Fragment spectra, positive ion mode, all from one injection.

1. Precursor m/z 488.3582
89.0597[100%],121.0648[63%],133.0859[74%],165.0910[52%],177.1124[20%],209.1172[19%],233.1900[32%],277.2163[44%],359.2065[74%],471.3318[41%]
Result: [M+NH4]+ of C26H46O7, probably CC(C)(C)CC(C)(C)c1ccc(OCCOCCOCCOCCOCCOCCO)cc1. Likely class: Benzene and substituted derivatives. Confidence 0.78. It comes off at 629 s.
Annotated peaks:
- 121.0648 = C8H9O+
- 165.0910 = C10H13O2+
- 209.1172 = C12H17O3+
- 233.1900 = C16H25O+ (*CCOc1ccc(C(C)(C)CC(C)(C)C)cc1)
- 359.2065 = C18H31O7+ (*c1ccc(OCCOCCOCCOCCOCCOCCO)cc1)
- 471.3318 = C26H47O7+
Ranked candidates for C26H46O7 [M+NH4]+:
- CC(C)(C)CC(C)(C)c1ccc(OCCOCCOCCOCCOCCOCCO)cc1 0.78
- none of these 0.22

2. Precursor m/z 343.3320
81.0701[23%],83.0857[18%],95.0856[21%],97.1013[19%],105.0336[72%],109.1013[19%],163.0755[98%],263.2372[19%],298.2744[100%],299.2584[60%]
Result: Losses from the precursor: C2H7N to 298.2744. Low-mass fragments fit 109.1013 C8H13+, 97.1013 C7H13+, 95.0856 C7H11+, 83.0857 C6H11+, 81.0701 C6H9+. Ranked ion formulas (unconfirmed): C20H43N2O2+ 0.35. It comes off at 632 s.

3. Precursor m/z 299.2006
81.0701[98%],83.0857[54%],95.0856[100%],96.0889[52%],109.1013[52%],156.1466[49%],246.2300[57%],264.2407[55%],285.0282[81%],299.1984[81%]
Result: Low-mass fragments fit 109.1013 C8H13+, 95.0856 C7H11+, 83.0857 C6H11+, 81.0701 C6H9+. It comes off at 634 s.

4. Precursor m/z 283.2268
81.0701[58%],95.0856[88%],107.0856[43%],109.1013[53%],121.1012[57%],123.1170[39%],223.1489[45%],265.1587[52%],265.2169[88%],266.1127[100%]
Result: Ion formula C17H31O3+; adduct and structure open. Confidence 0.99. It comes off at 623 s.
Annotated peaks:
- 81.0701 = C6H9+
- 95.0856 = C7H11+
- 107.0856 = C8H11+
- 109.1013 = C8H13+
- 121.1012 = C9H13+
- 123.1170 = C9H15+
- 265.2169 = C17H29O2+

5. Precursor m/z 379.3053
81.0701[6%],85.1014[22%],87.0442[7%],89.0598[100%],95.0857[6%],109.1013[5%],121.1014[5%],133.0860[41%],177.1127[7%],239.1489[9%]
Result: [M+H]+ of C20H42O6; a weak lead is 2-[2-[2-[2-(2-decoxyethoxy)ethoxy]ethoxy]ethoxy]ethanol, CCCCCCCCCCOCCOCCOCCOCCOCCO or something close to it. Likely class: Organooxygen compounds. Confidence 0.62. It comes off at 627 s.
Annotated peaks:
- 81.0701 = C6H9+
- 85.1014 = C6H13+
- 87.0442 = C4H7O2+
- 89.0598 = C4H9O2+
- 95.0857 = C7H11+
- 109.1013 = C8H13+
- 121.1014 = C9H13+
- 133.0860 = C6H13O3+
- 177.1127 = C8H17O4+
- 239.1489 = C10H23O6+
Ranked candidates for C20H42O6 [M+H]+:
- 2-[2-[2-[2-(2-decoxyethoxy)ethoxy]ethoxy]ethoxy]ethanol, CCCCCCCCCCOCCOCCOCCOCCOCCO 0.62
- CCCCCCC(C)CCOCCOCCOCCOCCOCCO 0.06
- none of these 0.32

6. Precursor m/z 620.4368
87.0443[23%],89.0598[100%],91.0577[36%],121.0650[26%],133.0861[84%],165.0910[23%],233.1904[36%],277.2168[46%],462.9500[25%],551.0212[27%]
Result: [M+NH4]+ of C32H58O10; a weak lead is CCCCCCCCc1ccc(OCCOCCOCCOCCOCCOCCOCCOCCOCCO)cc1 or something close to it. Confidence 0.51. It comes off at 628 s.
Annotated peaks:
- 87.0443 = C4H7O2+
- 89.0598 = C4H9O2+
- 121.0650 = C8H9O+
- 133.0861 = C6H13O3+
- 165.0910 = C10H13O2+
- 233.1904 = C16H25O+
- 277.2168 = C18H29O2+
Ranked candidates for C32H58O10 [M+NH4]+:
- CCCCCCCCc1ccc(OCCOCCOCCOCCOCCOCCOCCOCCOCCO)cc1 0.27
- Igepal CA, CC(C)(C)CC(C)(C)c1ccc(OCCOCCOCCOCCOCCOCCOCCOCCOCCO)cc1 0.25
- CCCCCCCCc1ccccc1OCCOCCOCCOCCOCCOCCOCCOCCOCCO 0.05
- none of these 0.43

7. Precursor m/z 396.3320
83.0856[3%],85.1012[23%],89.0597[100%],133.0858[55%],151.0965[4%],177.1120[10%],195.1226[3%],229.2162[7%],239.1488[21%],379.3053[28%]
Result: [M+NH4]+ of C20H42O6; a weak lead is 2-[2-[2-[2-(2-decoxyethoxy)ethoxy]ethoxy]ethoxy]ethanol, CCCCCCCCCCOCCOCCOCCOCCOCCO or something close to it. Confidence 0.51. It comes off at 626 s.
Annotated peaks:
- 85.1012 = C6H13+
- 89.0597 = C4H9O2+
- 133.0858 = C6H13O3+
- 151.0965 = C6H15O4+
- 177.1120 = C8H17O4+
- 239.1488 = C10H23O6+
- 379.3053 = C20H43O6+
Ranked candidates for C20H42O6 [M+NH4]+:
- 2-[2-[2-[2-(2-decoxyethoxy)ethoxy]ethoxy]ethoxy]ethanol, CCCCCCCCCCOCCOCCOCCOCCOCCO 0.51
- CCCCC(C)CCCCOCCOCCOCCOCCOCCO 0.06
- CCCCCCC(C)CCOCCOCCOCCOCCOCCO 0.05
- CC(C)CCCCCCCOCCOCCOCCOCCOCCO 0.04
- CCCCCC(C)CCCOCCOCCOCCOCCOCCO 0.04
- none of these 0.30

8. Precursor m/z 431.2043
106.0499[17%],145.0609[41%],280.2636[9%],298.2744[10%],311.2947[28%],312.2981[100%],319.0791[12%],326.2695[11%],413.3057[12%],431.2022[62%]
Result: Low-mass fragments fit 145.0609 C5H9N2O3+, 106.0499 C3H8NO3+. It comes off at 623 s.

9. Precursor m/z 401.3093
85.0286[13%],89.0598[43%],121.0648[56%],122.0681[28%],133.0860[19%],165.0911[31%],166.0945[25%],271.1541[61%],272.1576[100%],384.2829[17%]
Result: Likely formula C22H38O5 ([M+NH4]+, ion C22H42NO5+). The selected precursor is its M+1 isotope peak. Confidence 0.92. It comes off at 631 s.

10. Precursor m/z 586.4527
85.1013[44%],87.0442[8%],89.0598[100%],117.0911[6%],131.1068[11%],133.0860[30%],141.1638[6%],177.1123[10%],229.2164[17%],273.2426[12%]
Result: [M+NH4]+ of C29H60O10; a weak lead is CCCCCCCCCCCOCCOCCOCCOCCOCCOCCOCCOCCOCCO or something close to it. Likely class: Organooxygen compounds. Confidence 0.51. It comes off at 635 s.
Annotated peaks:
- 85.1013 = C6H13+
- 87.0442 = C4H7O2+
- 89.0598 = C4H9O2+
- 117.0911 = C6H13O2+
- 131.1068 = C7H15O2+
- 133.0860 = C6H13O3+
- 141.1638 = C10H21+
- 177.1123 = C8H17O4+
- 229.2164 = C14H29O2+
- 273.2426 = C16H33O3+

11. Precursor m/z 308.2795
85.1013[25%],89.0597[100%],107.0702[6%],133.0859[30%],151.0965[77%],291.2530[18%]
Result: [M+NH4]+ of C16H34O4; a weak lead is 2-[2-(2-decoxyethoxy)ethoxy]ethanol, CCCCCCCCCCOCCOCCOCCO or something close to it. Likely class: Organooxygen compounds. Confidence 0.56. It comes off at 626 s.
Annotated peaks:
- 85.1013 = C6H13+
- 107.0702 = C4H11O3+
- 151.0965 = C6H15O4+
- 291.2530 = C16H35O4+
Ranked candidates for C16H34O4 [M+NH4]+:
- 2-[2-(2-decoxyethoxy)ethoxy]ethanol, CCCCCCCCCCOCCOCCOCCO 0.56
- 2-[2-[2-(8-methylnonoxy)ethoxy]ethoxy]ethanol, CC(C)CCCCCCCOCCOCCOCCO 0.11
- none of these 0.33

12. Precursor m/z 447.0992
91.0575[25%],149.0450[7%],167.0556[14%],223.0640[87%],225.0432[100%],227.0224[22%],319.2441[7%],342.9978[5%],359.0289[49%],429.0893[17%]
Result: Likely siloxane background ion. Confidence 0.95. It comes off at 628 s.

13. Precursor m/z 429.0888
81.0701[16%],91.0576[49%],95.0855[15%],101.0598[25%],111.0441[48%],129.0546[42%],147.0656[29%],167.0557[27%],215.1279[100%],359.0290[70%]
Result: Low-mass fragments fit 147.0656 C6H11O4+, 129.0546 C6H9O3+, 111.0441 C6H7O2+, 101.0598 C5H9O2+, 95.0855 C7H11+, 81.0701 C6H9+. It comes off at 621 s.

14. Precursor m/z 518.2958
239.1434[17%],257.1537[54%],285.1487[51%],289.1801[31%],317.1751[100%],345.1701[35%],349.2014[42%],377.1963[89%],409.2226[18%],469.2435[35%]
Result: Ion formula C25H44NO10+; adduct and structure open. This scan alone may not settle the call. Some main peaks are unassigned, so the spectrum may be mixed. It comes off at 617 s.

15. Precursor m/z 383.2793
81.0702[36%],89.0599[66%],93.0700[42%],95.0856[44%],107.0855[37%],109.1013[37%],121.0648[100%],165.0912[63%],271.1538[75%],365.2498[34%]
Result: [M+H]+ of C22H38O5; a weak lead is Triton X-45(n=4), CC(C)(C)CC(C)(C)c1ccc(OCCOCCOCCOCCO)cc1 or something close to it. Confidence 0.51. It comes off at 631 s.
Annotated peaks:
- 81.0702 = C6H9+
- 93.0700 = C7H9+
- 95.0856 = C7H11+
- 107.0855 = C8H11+
- 109.1013 = C8H13+
- 121.0648 = C8H9O+
- 165.0912 = C10H13O2+
- 271.1538 = C14H23O5+
Ranked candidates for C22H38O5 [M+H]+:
- Triton X-45(n=4), CC(C)(C)CC(C)(C)c1ccc(OCCOCCOCCOCCO)cc1 0.29
- none of these 0.71

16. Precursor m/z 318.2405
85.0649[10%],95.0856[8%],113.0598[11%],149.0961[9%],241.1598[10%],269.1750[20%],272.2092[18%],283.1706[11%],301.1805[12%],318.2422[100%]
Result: Ion formula C18H33NNaO2+; adduct and structure open. Another ion of the same compound would help confirm this. It comes off at 618 s.

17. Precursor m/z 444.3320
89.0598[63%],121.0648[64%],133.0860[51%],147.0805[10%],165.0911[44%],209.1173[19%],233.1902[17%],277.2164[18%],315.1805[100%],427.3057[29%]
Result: [M+NH4]+ of C24H42O6, probably CC(C)(C)CC(C)(C)c1ccc(OCCOCCOCCOCCOCCO)cc1. Likely class: Benzene and substituted derivatives. Confidence 0.76. It comes off at 630 s.
Annotated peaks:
- 121.0648 = C8H9O+
- 147.0805 = C10H11O+
- 165.0911 = C10H13O2+
- 209.1173 = C12H17O3+
- 233.1902 = C16H25O+ (*CCOc1ccc(C(C)(C)CC(C)(C)C)cc1)
- 315.1805 = C16H27O6+ (*c1ccc(OCCOCCOCCOCCOCCO)cc1)
- 427.3057 = C24H43O6+
Ranked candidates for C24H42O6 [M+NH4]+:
- CC(C)(C)CC(C)(C)c1ccc(OCCOCCOCCOCCOCCO)cc1 0.76
- none of these 0.24

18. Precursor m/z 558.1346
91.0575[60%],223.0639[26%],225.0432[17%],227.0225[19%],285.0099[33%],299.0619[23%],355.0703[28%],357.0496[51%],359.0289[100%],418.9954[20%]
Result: Likely siloxane background ion. Confidence 0.95. It comes off at 624 s.

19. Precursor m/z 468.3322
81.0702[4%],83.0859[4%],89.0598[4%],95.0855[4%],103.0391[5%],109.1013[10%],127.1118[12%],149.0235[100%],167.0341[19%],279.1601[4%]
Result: Tentative composition C26H46NO6+. Confidence 0.69. It comes off at 633 s.
Annotated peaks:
- 95.0855 = C7H11+
- 103.0391 = C4H7O3+
- 109.1013 = C8H13+
- 127.1118 = C8H15O+
- 149.0235 = C8H5O3+
- 167.0341 = C8H7O4+
- 279.1601 = C16H23O4+

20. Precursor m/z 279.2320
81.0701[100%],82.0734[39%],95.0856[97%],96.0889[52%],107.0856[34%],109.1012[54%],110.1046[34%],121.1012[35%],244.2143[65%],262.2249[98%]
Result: Ion formula C18H31O2+; adduct and structure open. Some main peaks are unassigned, so the spectrum may be mixed. It comes off at 623 s.

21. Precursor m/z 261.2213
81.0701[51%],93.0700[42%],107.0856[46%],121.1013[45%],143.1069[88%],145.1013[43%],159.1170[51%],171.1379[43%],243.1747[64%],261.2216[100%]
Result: Ion formula C18H29O+; adduct and structure open. Confidence 1.00. It comes off at 624 s.
Annotated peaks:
- 81.0701 = C6H9+
- 93.0700 = C7H9+
- 107.0856 = C8H11+
- 121.1013 = C9H13+
- 145.1013 = C11H13+
- 159.1170 = C12H15+
- 261.2216 = C18H29O+ (precursor)

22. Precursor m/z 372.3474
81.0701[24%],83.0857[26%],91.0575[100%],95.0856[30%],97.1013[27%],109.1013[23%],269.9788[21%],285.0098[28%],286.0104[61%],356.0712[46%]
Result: Likely formula C22H42O3 ([M+NH4]+, ion C22H46NO3+). It comes off at 634 s.

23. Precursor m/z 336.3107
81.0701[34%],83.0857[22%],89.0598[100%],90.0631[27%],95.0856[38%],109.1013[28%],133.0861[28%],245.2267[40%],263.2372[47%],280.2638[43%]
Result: Likely formula C18H38O4 ([M+NH4]+, ion C18H42NO4+). Confidence 0.76. It comes off at 628 s.
Annotated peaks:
- 81.0701 = C6H9+
- 83.0857 = C6H11+
- 95.0856 = C7H11+
- 109.1013 = C8H13+

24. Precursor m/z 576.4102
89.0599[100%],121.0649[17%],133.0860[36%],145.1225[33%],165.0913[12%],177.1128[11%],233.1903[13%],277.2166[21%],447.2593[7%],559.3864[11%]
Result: [M+NH4]+ of C30H54O9; a weak lead is CCCCCCCCc1ccc(OCCOCCOCCOCCOCCOCCOCCOCCO)cc1 or something close to it. Confidence 0.51. It comes off at 630 s.
Annotated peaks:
- 89.0599 = C4H9O2+
- 121.0649 = C8H9O+
- 133.0860 = C6H13O3+
- 145.1225 = C8H17O2+
- 165.0913 = C10H13O2+
- 177.1128 = C8H17O4+
- 233.1903 = C16H25O+
- 277.2166 = C18H29O2+
- 447.2593 = C22H39O9+
Ranked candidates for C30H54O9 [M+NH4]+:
- CCCCCCCCc1ccc(OCCOCCOCCOCCOCCOCCOCCOCCO)cc1 0.10
- Anapoe-X-114, CC(C)(C)CC(C)(C)c1ccc(OCCOCCOCCOCCOCCOCCOCCOCCO)cc1 0.09
- none of these 0.81

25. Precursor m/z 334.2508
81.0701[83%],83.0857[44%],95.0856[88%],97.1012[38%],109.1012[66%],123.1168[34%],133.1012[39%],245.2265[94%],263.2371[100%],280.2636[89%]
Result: Low-mass fragments fit 133.1012 C10H13+, 123.1168 C9H15+, 109.1012 C8H13+, 97.1012 C7H13+, 95.0856 C7H11+, 83.0857 C6H11+, 81.0701 C6H9+. It comes off at 629 s.

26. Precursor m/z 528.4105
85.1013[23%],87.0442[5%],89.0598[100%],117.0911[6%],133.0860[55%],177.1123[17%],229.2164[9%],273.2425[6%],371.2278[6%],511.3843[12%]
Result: [M+NH4]+ of C26H54O9; a weak lead is CCCCCCCCCCOCCOCCOCCOCCOCCOCCOCCOCCO or something close to it. Likely class: Organooxygen compounds. Confidence 0.70. It comes off at 625 s.
Annotated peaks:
- 85.1013 = C6H13+
- 87.0442 = C4H7O2+
- 89.0598 = C4H9O2+
- 117.0911 = C6H13O2+
- 133.0860 = C6H13O3+
- 177.1123 = C8H17O4+
- 229.2164 = C14H29O2+
- 273.2425 = C16H33O3+
- 371.2278 = C16H35O9+
- 511.3843 = C26H55O9+
Ranked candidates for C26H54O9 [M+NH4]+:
- CCCCCCCCCCOCCOCCOCCOCCOCCOCCOCCOCCO 0.70
- none of these 0.30

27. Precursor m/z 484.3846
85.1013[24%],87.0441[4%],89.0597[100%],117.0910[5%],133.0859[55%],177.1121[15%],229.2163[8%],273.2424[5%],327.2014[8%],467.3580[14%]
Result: [M+NH4]+ of C24H50O8; a weak lead is CCCCCCCCCCOCCOCCOCCOCCOCCOCCOCCO or something close to it. Likely class: Organooxygen compounds. Confidence 0.66. It comes off at 625 s.
Annotated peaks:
- 85.1013 = C6H13+
- 89.0597 = C4H9O2+
- 117.0910 = C6H13O2+
- 133.0859 = C6H13O3+
- 177.1121 = C8H17O4+
- 229.2163 = C14H29O2+
- 327.2014 = C14H31O8+
- 467.3580 = C24H51O8+
Ranked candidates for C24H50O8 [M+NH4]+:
- CCCCCCCCCCOCCOCCOCCOCCOCCOCCOCCO 0.66
- none of these 0.34

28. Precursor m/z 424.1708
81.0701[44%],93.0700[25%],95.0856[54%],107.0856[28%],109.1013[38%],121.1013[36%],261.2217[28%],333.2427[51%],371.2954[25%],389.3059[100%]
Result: Low-mass fragments fit 121.1013 C9H13+, 109.1013 C8H13+, 107.0856 C8H11+, 95.0856 C7H11+, 93.0700 C7H9+, 81.0701 C6H9+. It comes off at 624 s.

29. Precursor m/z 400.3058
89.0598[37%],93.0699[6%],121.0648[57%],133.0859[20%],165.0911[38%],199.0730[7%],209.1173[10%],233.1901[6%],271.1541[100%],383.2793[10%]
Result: [M+NH4]+ of C22H38O5, probably Triton X-45(n=4), CC(C)(C)CC(C)(C)c1ccc(OCCOCCOCCOCCO)cc1. Confidence 0.79. It comes off at 630 s.
Annotated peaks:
- 93.0699 = C7H9+
- 121.0648 = C8H9O+
- 165.0911 = C10H13O2+
- 209.1173 = C12H17O3+
- 271.1541 = C14H23O5+ (*c1ccc(OCCOCCOCCOCCO)cc1)
- 383.2793 = C22H39O5+
Ranked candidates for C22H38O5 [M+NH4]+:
- Triton X-45(n=4), CC(C)(C)CC(C)(C)c1ccc(OCCOCCOCCOCCO)cc1 0.79
- none of these 0.21

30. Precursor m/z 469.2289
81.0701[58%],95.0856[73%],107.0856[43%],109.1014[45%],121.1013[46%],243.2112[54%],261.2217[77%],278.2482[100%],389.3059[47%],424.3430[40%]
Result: Low-mass fragments fit 121.1013 C9H13+, 109.1014 C8H13+, 107.0856 C8H11+, 95.0856 C7H11+, 81.0701 C6H9+. It comes off at 624 s.

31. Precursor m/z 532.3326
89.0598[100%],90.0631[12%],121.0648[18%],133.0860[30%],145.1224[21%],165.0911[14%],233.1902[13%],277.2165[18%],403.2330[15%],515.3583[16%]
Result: Tentative composition C23H50NO12+. Confidence 0.56. It comes off at 630 s.
Annotated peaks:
- 89.0598 = C4H9O2+
- 121.0648 = C8H9O+
- 133.0860 = C6H13O3+
- 145.1224 = C8H17O2+
- 165.0911 = C10H13O2+
- 233.1902 = C16H25O+
- 277.2165 = C18H29O2+
- 403.2330 = C20H35O8+

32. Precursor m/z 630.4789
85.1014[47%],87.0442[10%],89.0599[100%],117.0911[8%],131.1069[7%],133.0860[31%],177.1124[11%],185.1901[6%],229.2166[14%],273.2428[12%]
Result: [M+NH4]+ of C31H64O11; a weak lead is CCCCCCCCCCCOCCOCCOCCOCCOCCOCCOCCOCCOCCOCCO or something close to it. Confidence 0.52. It comes off at 633 s.
Annotated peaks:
- 85.1014 = C6H13+
- 87.0442 = C4H7O2+
- 89.0599 = C4H9O2+
- 117.0911 = C6H13O2+
- 131.1069 = C7H15O2+
- 133.0860 = C6H13O3+
- 177.1124 = C8H17O4+
- 185.1901 = C12H25O+
- 229.2166 = C14H29O2+
- 273.2428 = C16H33O3+

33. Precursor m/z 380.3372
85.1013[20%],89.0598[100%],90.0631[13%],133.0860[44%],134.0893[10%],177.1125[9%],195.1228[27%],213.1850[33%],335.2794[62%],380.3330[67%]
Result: Losses from the precursor: C2H7N to 335.2794. Low-mass fragments fit 133.0860 C6H13O3+, 89.0598 C4H9O2+, 85.1013 C6H13+. It comes off at 627 s.

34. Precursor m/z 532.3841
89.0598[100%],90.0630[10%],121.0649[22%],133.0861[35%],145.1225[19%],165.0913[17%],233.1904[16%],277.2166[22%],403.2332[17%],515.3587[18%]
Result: [M+NH4]+ of C28H50O8, probably CC(C)(C)CC(C)(C)c1ccc(OCCOCCOCCOCCOCCOCCOCCO)cc1. Confidence 0.72. It comes off at 631 s.
Annotated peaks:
- 121.0649 = C8H9O+
- 145.1225 = C8H17O2+
- 165.0913 = C10H13O2+
- 233.1904 = C16H25O+ (*CCOc1ccc(C(C)(C)CC(C)(C)C)cc1)
- 277.2166 = C18H29O2+ (*CCOCCOc1ccc(C(C)(C)CC(C)(C)C)cc1)
- 403.2332 = C20H35O8+ (*c1ccc(OCCOCCOCCOCCOCCOCCOCCO)cc1)
- 515.3587 = C28H51O8+
Ranked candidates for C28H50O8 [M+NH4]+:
- CC(C)(C)CC(C)(C)c1ccc(OCCOCCOCCOCCOCCOCCOCCO)cc1 0.72
- none of these 0.28

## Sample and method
Source given for the study: environmental samples
Acquired on: Q Exactive
Preparation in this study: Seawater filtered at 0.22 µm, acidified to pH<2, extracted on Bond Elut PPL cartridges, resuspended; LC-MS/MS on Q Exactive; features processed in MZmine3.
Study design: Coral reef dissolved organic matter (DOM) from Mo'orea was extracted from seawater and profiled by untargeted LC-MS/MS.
Material: seawater DOM (PPL extract)
Method: Q Exactive LC-MS/MS, PPL extract
Setting: coral reef, Mo'orea
Title: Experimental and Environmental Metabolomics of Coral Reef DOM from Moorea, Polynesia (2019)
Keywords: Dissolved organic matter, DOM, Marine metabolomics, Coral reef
